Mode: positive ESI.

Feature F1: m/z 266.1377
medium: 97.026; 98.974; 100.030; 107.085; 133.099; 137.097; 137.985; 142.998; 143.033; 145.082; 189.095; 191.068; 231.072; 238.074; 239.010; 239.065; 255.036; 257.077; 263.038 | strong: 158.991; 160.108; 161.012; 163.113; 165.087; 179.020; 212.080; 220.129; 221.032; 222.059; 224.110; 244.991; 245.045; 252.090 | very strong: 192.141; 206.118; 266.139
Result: Assigned ions: 206.118 C12H16NO2+, 191.068 C11H11O3+, 143.033 C6H7O4+, 107.085 C8H11+. Ion formula probably C14H20NO4+. Some main peaks are unassigned, so the spectrum may be mixed. Eluted at 3.0 min.

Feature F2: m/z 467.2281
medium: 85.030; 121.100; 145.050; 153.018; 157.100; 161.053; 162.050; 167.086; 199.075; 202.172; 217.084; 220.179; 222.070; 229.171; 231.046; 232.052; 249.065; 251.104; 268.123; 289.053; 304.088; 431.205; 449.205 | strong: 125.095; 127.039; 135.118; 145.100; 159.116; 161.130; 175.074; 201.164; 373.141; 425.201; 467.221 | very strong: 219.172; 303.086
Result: Precursor loses 2 H2O to 431.205. Low-mass fragments fit 159.116 C12H15+, 157.100 C12H13+, 145.100 C11H13+. No formula scored well. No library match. Eluted at 2.8 min.

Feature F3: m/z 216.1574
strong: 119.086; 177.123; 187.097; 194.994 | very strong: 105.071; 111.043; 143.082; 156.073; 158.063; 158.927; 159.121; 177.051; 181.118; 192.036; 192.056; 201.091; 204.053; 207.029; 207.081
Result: Precursor loses H2O + NH3 to 181.118. Ion formula probably C11H22NO3+. This scan alone may not settle the call. Some main peaks are unassigned, so the spectrum may be mixed. Eluted at 2.0 min.

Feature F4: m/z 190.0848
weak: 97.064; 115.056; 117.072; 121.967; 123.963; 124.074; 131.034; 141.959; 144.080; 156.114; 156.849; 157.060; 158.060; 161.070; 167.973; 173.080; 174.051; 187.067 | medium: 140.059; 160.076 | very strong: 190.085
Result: Ion formula probably C11H12NO2+. Possibly formed in the source. Eluted at 1.5 min.

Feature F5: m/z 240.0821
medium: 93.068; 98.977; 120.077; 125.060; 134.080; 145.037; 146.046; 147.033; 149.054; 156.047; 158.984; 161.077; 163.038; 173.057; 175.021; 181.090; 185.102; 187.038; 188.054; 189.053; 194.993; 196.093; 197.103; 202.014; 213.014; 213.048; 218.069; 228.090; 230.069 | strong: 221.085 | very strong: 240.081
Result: Ion formula probably C9H15NNaO5+. This ion alone may not settle the call. Eluted at 1.8 min.

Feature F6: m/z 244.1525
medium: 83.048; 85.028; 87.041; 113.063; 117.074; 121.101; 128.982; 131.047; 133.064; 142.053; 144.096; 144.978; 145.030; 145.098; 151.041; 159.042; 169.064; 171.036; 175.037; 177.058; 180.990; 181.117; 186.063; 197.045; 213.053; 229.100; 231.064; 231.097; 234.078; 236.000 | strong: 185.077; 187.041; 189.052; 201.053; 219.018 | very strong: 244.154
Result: Precursor loses C3H9N to 185.077. Composition C12H22NO4+; not identified further. This scan alone may not settle the call. Some main peaks are unassigned, so the spectrum may be mixed. Eluted at 1.5 min.

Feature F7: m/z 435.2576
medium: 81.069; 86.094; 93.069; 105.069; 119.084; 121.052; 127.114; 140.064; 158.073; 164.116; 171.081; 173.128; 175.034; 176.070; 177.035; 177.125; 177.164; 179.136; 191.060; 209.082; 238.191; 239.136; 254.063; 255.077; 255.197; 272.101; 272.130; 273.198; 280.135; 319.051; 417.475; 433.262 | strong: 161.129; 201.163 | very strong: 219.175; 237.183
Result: Low-mass fragments fit 105.069 C8H9+, 93.069 C7H9+, 86.094 C5H12N+, 81.069 C6H9+. No formula scored well. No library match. Eluted at 1.8 min.

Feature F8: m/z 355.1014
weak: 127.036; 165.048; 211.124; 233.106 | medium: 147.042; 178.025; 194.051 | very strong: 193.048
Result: Precursor loses C6H10O5 to 193.048. Likely formula C16H18O9 ([M+H]+, ion C16H19O9+). This scan alone may not settle the call. Estimated probability 0.90. Eluted at 1.7 min.

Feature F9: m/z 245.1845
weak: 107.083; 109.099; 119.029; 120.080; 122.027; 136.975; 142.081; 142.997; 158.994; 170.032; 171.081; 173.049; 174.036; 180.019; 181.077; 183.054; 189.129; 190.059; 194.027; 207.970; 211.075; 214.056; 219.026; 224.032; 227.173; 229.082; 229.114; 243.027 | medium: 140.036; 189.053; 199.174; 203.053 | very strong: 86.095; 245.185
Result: Fragment formulas: 227.173 C12H23N2O2+, 109.099 C8H13+, 86.095 C5H12N+. Likely formula C12H24N2O3 ([M+H]+, ion C12H25N2O3+). Estimated probability 0.87. Eluted at 1.8 min.
Ranked candidates for C12H24N2O3 [M+H]+: Leucylleucine, CC(C)CC(N)C(=O)NC(CC(C)C)C(=O)O, p=0.08; H-Leu-Ile-OH, CCC(C)C(NC(=O)C(N)CC(C)C)C(=O)O, p=0.06; none of these, p=0.86

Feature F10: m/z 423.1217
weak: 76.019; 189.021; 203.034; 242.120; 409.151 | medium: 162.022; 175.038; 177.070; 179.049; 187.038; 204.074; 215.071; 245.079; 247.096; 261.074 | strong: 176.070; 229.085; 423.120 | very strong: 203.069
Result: Ranked ion formulas (unconfirmed): C19H23N2O7S+ (94% of fragment height). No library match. Eluted at 2.4 min.

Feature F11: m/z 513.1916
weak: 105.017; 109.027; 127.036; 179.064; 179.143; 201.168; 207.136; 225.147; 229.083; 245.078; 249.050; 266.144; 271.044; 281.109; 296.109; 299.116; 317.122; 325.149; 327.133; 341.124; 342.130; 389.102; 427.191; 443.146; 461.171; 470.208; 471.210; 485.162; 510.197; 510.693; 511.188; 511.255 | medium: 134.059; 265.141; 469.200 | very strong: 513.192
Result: Precursor loses CO2 to 469.200, C3H2O3 to 427.191. Ion formula probably C22H34NaO12+. This scan alone may not settle the call. Estimated probability 0.78. Eluted at 2.7 min.

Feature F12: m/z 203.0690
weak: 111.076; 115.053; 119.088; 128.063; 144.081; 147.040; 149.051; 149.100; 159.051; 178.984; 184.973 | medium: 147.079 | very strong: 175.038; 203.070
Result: Ion formula probably C12H11O3+. This scan alone may not settle the call. Estimated probability 0.74. Eluted at 2.2 min.
Ranked candidates for C12H10O3 [M+H]+: 4-ethoxynaphthalene-1,2-dione, CCOC1=CC(=O)C(=O)c2ccccc21, p=0.07; 7-hydroxy-6-prop-2-enylchromen-2-one, C=CCc1cc2ccc(=O)oc2cc1O, p=0.04; 3-hydroxy-4-prop-2-enylchromen-2-one, C=CCc1c(O)c(=O)oc2ccccc12, p=0.04; none of these, p=0.85

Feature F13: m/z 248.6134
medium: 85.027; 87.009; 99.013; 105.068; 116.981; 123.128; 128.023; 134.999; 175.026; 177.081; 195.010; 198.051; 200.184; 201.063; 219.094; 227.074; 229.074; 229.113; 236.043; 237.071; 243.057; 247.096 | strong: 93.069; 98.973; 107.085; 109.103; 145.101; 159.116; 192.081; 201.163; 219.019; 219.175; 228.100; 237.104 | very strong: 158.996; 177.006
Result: No formula scored well. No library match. Eluted at 2.5 min.

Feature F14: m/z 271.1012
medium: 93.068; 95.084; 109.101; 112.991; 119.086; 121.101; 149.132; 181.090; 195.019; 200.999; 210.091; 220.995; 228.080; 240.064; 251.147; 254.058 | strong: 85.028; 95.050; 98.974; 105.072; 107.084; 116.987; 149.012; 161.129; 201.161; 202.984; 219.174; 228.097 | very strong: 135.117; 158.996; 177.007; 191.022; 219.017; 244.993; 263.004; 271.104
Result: Low-mass fragments fit 149.132 C11H17+, 121.101 C9H13+, 119.086 C9H11+, 109.101 C8H13+, 85.028 C4H5O2+. No formula scored well. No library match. Eluted at 2.8 min.

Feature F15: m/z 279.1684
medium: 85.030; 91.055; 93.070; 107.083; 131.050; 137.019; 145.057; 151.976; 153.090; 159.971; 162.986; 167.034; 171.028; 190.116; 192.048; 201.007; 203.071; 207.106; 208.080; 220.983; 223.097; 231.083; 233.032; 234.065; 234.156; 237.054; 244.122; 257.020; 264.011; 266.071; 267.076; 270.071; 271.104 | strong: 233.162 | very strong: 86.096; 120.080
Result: Precursor loses CH2O2 to 233.162. Low-mass fragments fit 93.070 C7H9+, 86.096 C5H12N+. Ranked ion formulas (unconfirmed): C15H23N2O3+ (33% of fragment height). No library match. Eluted at 2.1 min.

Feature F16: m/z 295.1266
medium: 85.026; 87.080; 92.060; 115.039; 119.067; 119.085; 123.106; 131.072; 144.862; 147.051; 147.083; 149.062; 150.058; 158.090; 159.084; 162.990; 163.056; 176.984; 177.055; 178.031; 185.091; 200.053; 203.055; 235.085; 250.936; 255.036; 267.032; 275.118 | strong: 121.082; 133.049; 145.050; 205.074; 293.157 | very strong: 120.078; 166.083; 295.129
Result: Precursor loses C5H7NO3 to 166.083. Tentatively Glutamylphenylalanine, NC(CCC(=O)NC(Cc1ccccc1)C(=O)O)C(=O)O or a related isomer (C14H18N2O5, [M+H]+). This scan alone may not settle the call. Estimated probability 0.70. Eluted at 1.5 min.
Ranked candidates for C14H18N2O5 [M+H]+: Glutamylphenylalanine, NC(CCC(=O)NC(Cc1ccccc1)C(=O)O)C(=O)O, p=0.45; none of these, p=0.55

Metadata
Species: Citrus sinensis
MS platform: maXis 4G
Preparation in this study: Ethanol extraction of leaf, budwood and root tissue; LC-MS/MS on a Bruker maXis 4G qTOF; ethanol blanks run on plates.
Genotype: rootstock Swingle
Material: Budwood
Setting: orchard grove
Strain: Valencia scion
Extract: ethanol
Disease rating: 3
Dataset: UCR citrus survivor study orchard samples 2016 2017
